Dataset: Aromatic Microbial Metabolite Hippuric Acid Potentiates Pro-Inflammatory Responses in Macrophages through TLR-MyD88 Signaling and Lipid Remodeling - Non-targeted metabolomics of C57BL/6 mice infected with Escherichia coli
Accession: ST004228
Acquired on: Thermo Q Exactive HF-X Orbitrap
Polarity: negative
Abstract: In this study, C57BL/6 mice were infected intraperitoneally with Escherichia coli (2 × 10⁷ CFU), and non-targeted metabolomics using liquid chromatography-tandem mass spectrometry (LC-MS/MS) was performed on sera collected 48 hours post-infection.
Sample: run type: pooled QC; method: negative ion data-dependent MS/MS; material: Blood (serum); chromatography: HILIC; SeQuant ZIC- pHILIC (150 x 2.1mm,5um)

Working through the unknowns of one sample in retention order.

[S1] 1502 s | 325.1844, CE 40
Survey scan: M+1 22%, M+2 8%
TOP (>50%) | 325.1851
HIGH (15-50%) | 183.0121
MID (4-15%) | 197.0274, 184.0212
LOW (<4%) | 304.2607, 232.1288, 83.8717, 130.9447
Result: Tentatively 4-dodecan-6-ylbenzenesulfonic acid, CCCCCCC(CCCCC)c1ccc(S(=O)(=O)O)cc1 or a related isomer (C18H30O3S, [M-H]-). Class: Benzene and substituted derivatives. Estimated probability 0.52.
Assigned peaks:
183.0121 C8H7O3S-
197.0274 C9H9O3S-
325.1851 C18H29O3S- precursor
Ranked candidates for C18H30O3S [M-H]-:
4-dodecan-3-ylbenzenesulfonic acid, CCCCCCCCCC(CC)c1ccc(S(=O)(=O)O)cc1 0.30
4-dodecan-2-ylbenzenesulfonic acid, CCCCCCCCCCC(C)c1ccc(S(=O)(=O)O)cc1 0.09
4-dodecan-6-ylbenzenesulfonic acid, CCCCCCC(CCCCC)c1ccc(S(=O)(=O)O)cc1 0.03
4-(4,6,8-trimethylnonan-3-yl)benzenesulfonic acid, CCC(c1ccc(S(=O)(=O)O)cc1)C(C)CC(C)CC(C)C 0.03
none of these 0.55

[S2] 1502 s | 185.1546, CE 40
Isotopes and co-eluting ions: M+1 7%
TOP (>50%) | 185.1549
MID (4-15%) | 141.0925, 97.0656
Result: Ion formula C11H21O2-; adduct and structure open. A better scan would help confirm this. Estimated probability 0.96.
Assigned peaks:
97.0656 C6H9O- (loss of C5H12O)
141.0925 C8H13O2- (loss of C3H8)
185.1549 C11H21O2- precursor

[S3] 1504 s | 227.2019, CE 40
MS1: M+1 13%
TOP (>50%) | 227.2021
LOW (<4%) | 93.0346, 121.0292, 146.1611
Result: Best ion formula, uncertain: C14H27O2-.

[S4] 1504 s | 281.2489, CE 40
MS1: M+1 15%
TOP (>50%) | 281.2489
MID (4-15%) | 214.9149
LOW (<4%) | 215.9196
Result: Best ion formula, uncertain: C18H33O2-. A better scan would help confirm this.

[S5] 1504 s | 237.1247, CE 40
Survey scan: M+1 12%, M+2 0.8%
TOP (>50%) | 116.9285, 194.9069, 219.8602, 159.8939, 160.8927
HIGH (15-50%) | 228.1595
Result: Ion formula C12H17N2O3-; adduct and structure open. A better scan would help confirm this. Much of the strong signal is not assigned to this ion.

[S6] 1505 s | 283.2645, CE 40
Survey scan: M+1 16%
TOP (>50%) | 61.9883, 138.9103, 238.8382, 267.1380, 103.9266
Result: Best ion formula, uncertain: C18H35O2-. Much of the strong signal is not assigned to this ion.

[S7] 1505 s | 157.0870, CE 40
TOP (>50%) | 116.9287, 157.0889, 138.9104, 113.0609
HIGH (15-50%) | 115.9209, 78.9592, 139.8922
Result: Ion C8H13O3-, likely [M-H]- of C8H14O3; structure open. The spectrum may be mixed.

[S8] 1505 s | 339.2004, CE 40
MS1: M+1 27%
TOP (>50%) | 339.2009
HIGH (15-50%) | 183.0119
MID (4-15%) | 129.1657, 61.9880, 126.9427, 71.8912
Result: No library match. Tentative formulas, best first: C19H31O3S-, score 0.27.

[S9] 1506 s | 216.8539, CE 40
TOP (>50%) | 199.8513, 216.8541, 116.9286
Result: Reads as inorganic or metal-containing ion. Estimated probability 0.80.

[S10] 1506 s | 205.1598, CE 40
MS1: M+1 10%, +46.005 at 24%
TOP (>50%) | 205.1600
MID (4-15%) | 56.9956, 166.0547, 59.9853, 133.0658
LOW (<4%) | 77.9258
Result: Ion C14H21O-, likely [M-H]- of C14H22O; structure open.

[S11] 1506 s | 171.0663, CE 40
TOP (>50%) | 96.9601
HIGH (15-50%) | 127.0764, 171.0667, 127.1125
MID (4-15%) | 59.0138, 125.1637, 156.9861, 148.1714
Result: Ion formula C8H11O4-; adduct and structure open. The spectrum may be mixed.

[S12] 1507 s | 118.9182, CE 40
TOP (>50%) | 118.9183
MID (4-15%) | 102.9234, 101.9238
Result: Reads as inorganic or metal-containing ion. A better scan would help confirm this. Estimated probability 0.78.

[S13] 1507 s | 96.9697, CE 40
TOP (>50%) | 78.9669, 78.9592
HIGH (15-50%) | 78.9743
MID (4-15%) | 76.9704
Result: Reads as inorganic or metal-containing ion. Estimated probability 0.80.

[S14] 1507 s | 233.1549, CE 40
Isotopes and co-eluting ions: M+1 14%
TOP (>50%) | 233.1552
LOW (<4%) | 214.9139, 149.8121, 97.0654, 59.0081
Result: Ion formula C15H21O2-; adduct and structure open.

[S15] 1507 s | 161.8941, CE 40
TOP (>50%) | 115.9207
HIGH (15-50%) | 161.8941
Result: Reads as inorganic or metal-containing ion. Estimated probability 0.80. The spectrum may be mixed.
